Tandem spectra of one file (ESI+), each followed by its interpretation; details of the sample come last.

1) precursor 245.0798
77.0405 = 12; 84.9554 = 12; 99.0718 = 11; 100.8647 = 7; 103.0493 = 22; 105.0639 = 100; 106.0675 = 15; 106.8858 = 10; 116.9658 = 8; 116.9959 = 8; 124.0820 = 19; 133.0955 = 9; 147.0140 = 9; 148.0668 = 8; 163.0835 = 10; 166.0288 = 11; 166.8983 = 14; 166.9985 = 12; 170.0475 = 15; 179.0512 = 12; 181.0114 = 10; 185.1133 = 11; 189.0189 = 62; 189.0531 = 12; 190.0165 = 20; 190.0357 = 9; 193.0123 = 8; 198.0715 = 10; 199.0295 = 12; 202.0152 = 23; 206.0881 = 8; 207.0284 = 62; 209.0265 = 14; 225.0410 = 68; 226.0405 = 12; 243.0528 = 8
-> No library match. No formula scored well. Mass differences fit C2H5NO2 to 170.0475. By mass alone: 133.0955 C5H13N2O2+, 103.0493 C3H7N2O2+. Eluted at 4.4 min.

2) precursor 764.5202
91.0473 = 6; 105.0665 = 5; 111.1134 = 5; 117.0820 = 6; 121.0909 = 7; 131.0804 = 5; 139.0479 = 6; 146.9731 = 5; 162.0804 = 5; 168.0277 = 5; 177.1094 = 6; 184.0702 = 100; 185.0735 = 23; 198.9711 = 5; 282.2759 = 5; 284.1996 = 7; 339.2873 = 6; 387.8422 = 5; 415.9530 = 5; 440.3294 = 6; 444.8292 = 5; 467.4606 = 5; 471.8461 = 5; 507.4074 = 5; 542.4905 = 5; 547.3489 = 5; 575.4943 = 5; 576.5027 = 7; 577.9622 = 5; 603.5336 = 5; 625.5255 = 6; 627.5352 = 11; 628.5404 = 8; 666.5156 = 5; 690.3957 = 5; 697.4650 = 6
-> Ion formula probably C43H75NO8P+. Eluted at 8.1 min.

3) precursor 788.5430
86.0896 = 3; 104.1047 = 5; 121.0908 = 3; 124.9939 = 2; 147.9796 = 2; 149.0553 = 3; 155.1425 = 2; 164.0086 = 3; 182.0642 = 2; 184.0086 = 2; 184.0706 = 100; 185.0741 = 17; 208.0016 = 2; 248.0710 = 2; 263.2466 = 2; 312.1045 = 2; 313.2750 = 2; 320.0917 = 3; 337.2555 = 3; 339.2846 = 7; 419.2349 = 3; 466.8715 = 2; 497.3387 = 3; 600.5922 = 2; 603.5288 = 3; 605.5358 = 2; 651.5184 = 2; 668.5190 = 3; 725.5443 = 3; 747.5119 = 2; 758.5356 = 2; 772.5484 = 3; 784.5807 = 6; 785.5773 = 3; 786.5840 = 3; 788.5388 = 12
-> Ion formula probably C40H80NNaO10P+. This ion alone may not settle the call. Eluted at 8.3 min.
Peak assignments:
  339.2846 C19H40NaO3+
  788.5388 C40H80NNaO10P+ (precursor)

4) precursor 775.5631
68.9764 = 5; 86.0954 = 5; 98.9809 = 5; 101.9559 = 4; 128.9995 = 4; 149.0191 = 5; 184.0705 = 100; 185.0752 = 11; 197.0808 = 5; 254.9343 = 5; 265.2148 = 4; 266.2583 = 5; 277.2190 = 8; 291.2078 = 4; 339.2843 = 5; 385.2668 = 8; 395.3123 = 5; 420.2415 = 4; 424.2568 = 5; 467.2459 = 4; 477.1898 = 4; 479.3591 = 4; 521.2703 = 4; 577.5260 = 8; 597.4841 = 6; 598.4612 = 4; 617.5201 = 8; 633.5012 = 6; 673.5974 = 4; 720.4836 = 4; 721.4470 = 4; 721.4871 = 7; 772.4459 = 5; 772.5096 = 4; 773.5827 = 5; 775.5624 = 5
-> Ion formula probably C41H80N2O9P+. Eluted at 8.9 min.

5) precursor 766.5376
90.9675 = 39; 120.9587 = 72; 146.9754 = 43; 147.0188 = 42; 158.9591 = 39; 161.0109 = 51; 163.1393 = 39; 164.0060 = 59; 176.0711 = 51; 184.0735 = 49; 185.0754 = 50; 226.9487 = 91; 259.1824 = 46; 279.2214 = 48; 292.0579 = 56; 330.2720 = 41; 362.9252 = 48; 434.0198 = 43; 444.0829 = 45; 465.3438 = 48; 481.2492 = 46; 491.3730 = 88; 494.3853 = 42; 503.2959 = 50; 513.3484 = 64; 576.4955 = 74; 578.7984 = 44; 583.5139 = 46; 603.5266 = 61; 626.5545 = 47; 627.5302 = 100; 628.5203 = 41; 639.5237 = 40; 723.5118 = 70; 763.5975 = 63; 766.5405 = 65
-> Ion formula probably C43H77NO8P+. Likely class: Glycerophospholipids. Eluted at 12.7 min.
Peak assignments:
  147.0188 C5H8O3P+
  176.0711 C10H10NO2+
  491.3730 C30H51O5+
  494.3853 C29H52NO5+
  576.4955 C36H66NO4+
  627.5302 C41H71O4+
  766.5405 C43H77NO8P+ (precursor)

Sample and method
Study organism: Homo sapiens
Instrument: maXis
Preparation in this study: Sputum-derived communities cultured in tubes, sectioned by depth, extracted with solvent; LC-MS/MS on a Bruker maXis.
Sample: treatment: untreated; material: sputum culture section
Project: 3D WinCF Tubes
Accession: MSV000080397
